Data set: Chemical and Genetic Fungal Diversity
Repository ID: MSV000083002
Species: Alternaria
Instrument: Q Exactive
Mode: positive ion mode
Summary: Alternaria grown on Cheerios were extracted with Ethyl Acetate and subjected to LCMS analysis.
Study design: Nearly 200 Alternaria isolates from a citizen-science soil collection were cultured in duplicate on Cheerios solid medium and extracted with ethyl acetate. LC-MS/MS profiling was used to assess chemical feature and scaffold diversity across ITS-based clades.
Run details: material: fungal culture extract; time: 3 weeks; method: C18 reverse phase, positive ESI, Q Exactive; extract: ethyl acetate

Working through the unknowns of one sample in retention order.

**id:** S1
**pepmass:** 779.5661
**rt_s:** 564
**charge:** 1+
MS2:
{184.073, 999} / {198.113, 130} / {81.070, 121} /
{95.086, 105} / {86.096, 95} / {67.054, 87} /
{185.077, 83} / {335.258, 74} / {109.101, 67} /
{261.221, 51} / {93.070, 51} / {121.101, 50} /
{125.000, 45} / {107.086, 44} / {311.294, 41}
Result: Small ions: 109.101 C8H13+, 95.086 C7H11+, 93.070 C7H9+, 86.096 C5H12N+, 81.070 C6H9+, 67.054 C5H7+.

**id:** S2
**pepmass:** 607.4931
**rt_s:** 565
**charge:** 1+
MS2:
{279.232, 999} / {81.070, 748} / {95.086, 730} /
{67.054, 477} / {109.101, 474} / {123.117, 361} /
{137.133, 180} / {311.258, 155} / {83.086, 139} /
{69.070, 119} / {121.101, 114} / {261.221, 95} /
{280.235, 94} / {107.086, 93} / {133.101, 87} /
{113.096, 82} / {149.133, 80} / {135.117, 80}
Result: Tentative composition C37H67O6+.
Peaks: 311.258 C19H35O3+; 279.232 C18H31O2+; 261.221 C18H29O+; 149.133 C11H17+; 137.133 C10H17+; 135.117 C10H15+; 133.101 C10H13+; 123.117 C9H15+; 113.096 C7H13O+; 109.101 C8H13+; 107.086 C8H11+; 95.086 C7H11+; 83.086 C6H11+; 81.070 C6H9+; 69.070 C5H9+; 67.054 C5H7+

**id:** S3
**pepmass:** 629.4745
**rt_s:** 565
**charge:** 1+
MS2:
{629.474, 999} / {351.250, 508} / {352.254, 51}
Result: Tentative composition C37H66NaO6+.
Peaks: 629.474 C37H66NaO6+ precursor; 351.250 C19H36NaO4+
